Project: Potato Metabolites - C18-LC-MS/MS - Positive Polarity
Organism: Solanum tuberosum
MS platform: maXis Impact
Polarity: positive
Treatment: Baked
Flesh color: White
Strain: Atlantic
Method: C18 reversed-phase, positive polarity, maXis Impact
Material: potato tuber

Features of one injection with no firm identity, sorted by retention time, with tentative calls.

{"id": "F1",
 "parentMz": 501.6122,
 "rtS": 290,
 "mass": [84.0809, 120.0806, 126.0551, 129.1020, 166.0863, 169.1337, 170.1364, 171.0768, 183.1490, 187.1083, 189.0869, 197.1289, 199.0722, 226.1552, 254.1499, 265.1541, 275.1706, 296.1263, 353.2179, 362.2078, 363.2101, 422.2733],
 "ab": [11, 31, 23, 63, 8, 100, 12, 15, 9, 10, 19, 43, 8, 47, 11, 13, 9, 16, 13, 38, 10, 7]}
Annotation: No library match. No formula scored well. Small ions: 84.0809 C5H10N+.

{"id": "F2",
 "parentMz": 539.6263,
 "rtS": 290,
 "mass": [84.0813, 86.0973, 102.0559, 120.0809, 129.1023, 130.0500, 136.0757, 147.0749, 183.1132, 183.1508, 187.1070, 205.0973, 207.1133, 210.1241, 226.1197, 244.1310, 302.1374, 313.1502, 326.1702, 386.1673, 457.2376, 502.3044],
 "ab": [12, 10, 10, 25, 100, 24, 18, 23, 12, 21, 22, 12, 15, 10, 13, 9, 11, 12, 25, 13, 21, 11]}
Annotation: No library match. No formula scored well. Small ions: 130.0500 C5H8NO3+, 102.0559 C4H8NO2+, 86.0973 C5H12N+, 84.0813 C5H10N+.

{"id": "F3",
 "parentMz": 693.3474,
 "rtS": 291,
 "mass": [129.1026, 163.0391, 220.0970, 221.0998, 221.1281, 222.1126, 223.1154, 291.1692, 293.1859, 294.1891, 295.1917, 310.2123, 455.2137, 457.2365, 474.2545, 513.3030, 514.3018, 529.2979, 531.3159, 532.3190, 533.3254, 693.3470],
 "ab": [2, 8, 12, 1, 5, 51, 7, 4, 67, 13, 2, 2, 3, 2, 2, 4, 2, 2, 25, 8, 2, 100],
 "annotation": ["", "C9H7O3+ caffeoyl acylium", "C12H14NO3+", "", "C12H17N2O2+", "C12H16NO3+", "", "C16H23N2O3+", "C16H25N2O3+ (*CCCCNCCCNC(=O)CCc1ccc(O)c(O)c1)", "", "", "", "", "", "", "", "", "", "C28H43N4O6+", "", "", "C37H49N4O9+ (precursor)"]}
Annotation: Likely O=C(C=Cc1ccc(O)c(O)c1)NCCCN(CCCCNCCCNC(=O)CCc1ccc(O)c(O)c1)C(=O)CCc1ccc(O)c(O)c1 (C37H48N4O9, [M+H]+). Class: Phenols. Confidence 0.74.
Ranked candidates for C37H48N4O9 [M+H]+: O=C(C=Cc1ccc(O)c(O)c1)NCCCN(CCCCNCCCNC(=O)CCc1ccc(O)c(O)c1)C(=O)CCc1ccc(O)c(O)c1: 74%; something else: 26%

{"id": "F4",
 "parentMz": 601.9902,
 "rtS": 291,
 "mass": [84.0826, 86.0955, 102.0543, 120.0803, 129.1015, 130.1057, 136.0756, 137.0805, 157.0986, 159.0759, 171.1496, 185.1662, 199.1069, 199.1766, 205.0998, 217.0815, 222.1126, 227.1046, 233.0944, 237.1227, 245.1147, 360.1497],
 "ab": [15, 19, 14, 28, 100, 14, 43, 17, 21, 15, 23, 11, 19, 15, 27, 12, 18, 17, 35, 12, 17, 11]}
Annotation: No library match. No formula scored well. Small ions: 159.0759 C6H11N2O3+, 102.0543 C4H8NO2+, 86.0955 C5H12N+.

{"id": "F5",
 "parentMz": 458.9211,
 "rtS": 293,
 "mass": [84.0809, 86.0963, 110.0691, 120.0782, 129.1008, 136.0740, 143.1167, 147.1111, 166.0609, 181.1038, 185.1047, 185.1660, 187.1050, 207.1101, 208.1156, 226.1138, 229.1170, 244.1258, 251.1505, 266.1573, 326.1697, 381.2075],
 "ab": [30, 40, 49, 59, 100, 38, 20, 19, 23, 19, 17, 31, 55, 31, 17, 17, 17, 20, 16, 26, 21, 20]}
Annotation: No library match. No formula scored well. Small ions: 86.0963 C5H12N+, 84.0809 C5H10N+.

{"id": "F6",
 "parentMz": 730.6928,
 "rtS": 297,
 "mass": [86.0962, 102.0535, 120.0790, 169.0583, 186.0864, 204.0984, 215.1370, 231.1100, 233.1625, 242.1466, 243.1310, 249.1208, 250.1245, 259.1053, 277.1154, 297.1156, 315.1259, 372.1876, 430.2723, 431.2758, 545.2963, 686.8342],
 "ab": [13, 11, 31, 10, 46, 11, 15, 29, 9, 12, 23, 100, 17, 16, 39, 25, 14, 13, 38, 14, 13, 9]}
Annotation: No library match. No formula scored well. Small ions: 86.0962 C5H12N+.

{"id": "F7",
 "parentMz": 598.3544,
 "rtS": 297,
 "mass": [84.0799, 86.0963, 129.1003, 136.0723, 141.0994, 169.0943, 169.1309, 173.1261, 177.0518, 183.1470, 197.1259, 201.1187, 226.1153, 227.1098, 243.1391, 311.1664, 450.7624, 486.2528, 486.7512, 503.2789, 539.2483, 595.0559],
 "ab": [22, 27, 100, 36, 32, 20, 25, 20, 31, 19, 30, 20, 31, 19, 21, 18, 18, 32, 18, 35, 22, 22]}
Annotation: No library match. No formula scored well. Small ions: 86.0963 C5H12N+, 84.0799 C5H10N+.

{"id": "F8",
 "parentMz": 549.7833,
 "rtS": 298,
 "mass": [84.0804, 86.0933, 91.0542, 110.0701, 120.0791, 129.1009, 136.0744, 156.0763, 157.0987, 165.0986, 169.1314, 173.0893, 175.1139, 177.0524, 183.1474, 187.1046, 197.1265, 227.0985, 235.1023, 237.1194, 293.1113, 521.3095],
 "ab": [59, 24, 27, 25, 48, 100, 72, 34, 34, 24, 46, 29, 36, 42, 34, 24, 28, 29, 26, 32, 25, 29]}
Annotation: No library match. No formula scored well. Small ions: 91.0542 C7H7+, 84.0804 C5H10N+.

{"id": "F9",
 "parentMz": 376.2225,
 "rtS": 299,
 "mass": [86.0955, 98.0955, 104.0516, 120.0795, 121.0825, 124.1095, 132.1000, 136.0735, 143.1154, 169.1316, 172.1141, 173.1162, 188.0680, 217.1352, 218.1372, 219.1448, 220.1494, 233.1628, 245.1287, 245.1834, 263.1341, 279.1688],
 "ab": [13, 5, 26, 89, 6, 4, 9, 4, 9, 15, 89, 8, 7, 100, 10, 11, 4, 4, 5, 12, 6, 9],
 "annotation": ["C5H12N+", "C6H12N+", "C4H10NS+", "", "", "", "", "", "", "", "C9H18NS+", "", "", "C10H21N2OS+", "", "", "", "", "", "", "", "C15H23N2O3+ loss of C2H11NOS"]}
Annotation: Tentative composition C17H34N3O4S+. Confidence 0.51.
Ranked candidates for C17H33N3O4S [M+H]+: Met-Leu-Leu, CSCCC(N)C(=O)NC(CC(C)C)C(=O)NC(CC(C)C)C(=O)O: 8%; Met-Ile-Leu, CCC(C)C(NC(=O)C(N)CCSC)C(=O)NC(CC(C)C)C(=O)O: 6%; something else: 86%

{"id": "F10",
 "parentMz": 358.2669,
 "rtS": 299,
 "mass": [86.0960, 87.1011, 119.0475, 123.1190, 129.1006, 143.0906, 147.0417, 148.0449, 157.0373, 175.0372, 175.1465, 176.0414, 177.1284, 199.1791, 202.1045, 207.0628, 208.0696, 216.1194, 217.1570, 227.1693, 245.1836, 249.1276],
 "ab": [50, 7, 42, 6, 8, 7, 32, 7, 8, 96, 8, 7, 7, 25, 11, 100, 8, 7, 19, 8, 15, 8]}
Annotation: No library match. No formula scored well. Small ions: 86.0960 C5H12N+.

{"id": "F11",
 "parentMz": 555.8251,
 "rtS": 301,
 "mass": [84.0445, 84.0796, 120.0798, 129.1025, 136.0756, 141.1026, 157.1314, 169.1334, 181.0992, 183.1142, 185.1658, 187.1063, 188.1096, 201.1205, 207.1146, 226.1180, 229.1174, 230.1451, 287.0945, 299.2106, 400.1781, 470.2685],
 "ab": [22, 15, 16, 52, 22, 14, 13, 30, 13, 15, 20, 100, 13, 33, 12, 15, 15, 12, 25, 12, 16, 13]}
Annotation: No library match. No formula scored well. Small ions: 84.0796 C5H10N+, 84.0445 C4H6NO+.

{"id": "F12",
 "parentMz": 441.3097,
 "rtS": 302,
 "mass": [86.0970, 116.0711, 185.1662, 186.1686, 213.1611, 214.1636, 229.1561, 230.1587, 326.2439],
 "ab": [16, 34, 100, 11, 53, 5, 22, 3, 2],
 "annotation": ["C5H12N+", "C5H10NO2+", "", "", "C11H21N2O2+", "", "C11H21N2O3+", "", ""]}
Annotation: Likely formula C22H40N4O5 ([M+H]+, ion C22H41N4O5+). Confidence 1.00.

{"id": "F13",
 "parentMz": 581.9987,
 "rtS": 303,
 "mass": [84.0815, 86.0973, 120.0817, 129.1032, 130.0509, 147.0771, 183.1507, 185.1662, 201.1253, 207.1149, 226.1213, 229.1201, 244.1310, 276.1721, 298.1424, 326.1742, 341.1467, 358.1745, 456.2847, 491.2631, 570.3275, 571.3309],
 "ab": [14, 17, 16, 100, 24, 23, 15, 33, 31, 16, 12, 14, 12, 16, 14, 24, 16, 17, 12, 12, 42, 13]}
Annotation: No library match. No formula scored well. Small ions: 86.0973 C5H12N+, 84.0815 C5H10N+.

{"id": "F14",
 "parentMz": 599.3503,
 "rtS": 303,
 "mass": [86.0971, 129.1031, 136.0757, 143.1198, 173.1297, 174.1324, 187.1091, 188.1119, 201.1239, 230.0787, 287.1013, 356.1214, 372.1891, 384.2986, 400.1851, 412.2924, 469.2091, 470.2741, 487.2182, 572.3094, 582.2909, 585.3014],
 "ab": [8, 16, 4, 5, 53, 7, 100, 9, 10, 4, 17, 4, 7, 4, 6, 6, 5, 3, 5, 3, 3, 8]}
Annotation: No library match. No formula scored well. Small ions: 86.0971 C5H12N+.

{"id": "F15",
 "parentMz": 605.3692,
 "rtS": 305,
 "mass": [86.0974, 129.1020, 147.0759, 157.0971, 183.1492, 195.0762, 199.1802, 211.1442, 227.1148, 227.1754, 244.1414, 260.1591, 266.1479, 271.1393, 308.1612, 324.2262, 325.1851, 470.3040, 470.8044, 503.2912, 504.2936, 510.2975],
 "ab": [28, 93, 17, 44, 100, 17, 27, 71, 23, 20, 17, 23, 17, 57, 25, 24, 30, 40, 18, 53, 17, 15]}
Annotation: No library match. No formula scored well. Small ions: 147.0759 C5H11N2O3+, 86.0974 C5H12N+.
